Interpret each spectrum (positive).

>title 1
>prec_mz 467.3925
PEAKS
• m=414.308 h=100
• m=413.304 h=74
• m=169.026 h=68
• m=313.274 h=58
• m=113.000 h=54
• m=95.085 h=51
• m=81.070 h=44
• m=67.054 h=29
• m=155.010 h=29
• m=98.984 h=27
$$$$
Best ion formula, uncertain: C28H52NO4+. What was isolated is the M+1 isotope of that ion. Elutes at 426 s.

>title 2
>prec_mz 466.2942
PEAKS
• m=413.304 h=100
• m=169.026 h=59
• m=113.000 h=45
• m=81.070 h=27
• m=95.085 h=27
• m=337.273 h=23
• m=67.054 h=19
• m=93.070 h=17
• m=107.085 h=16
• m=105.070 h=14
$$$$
Best ion formula, uncertain: C22H45NO7P+. A better scan would help confirm this. Elutes at 426 s.
Possible structures for C22H41O7P [M+NH4]+ (probability): 0.37 CCCCCC=CCC=CCCCCCCCC(=O)OCC(O)COP(=O)(O)OC; 0.63 not listed

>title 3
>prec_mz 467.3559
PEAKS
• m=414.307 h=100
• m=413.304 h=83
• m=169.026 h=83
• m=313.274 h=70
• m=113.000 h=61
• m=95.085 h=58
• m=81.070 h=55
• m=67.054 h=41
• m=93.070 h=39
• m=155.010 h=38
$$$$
Likely formula C27H44O5 ([M+NH4]+, ion C27H48NO5+). What was isolated is the M+1 isotope of that ion. Elutes at 426 s.

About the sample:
Sample origin: Mus musculus
Mass spectrometer: Q Exactive
Study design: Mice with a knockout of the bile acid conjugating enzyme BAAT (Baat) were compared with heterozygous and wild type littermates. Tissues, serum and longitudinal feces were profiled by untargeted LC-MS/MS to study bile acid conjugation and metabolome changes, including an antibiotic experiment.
Run details: genotype: wild type; extract: 70% methanol; material: gallbladder
Project: BAAT knockout mouse metabolome
Repository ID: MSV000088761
